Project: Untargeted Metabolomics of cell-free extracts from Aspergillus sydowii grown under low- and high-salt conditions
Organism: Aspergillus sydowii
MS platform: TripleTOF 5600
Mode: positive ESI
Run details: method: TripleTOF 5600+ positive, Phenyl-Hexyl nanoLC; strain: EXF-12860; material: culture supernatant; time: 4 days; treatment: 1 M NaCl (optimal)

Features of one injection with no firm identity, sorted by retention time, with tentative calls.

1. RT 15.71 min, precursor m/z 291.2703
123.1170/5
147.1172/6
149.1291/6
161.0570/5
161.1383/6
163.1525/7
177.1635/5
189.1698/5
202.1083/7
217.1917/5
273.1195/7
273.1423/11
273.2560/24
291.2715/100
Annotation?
By mass alone: 147.1172 C11H15+, 123.1170 C9H15+.

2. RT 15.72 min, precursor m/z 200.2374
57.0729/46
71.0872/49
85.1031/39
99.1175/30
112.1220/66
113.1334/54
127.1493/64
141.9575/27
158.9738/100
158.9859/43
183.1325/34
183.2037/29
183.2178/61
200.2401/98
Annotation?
By mass alone: 127.1493 C9H19+, 113.1334 C8H17+, 99.1175 C7H15+.

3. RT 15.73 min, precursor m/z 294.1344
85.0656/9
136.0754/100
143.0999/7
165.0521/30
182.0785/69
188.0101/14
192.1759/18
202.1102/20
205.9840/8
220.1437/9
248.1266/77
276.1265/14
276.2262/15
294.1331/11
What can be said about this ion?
Ion formula C15H20NO5+; adduct and structure open. This scan alone may not settle the call.
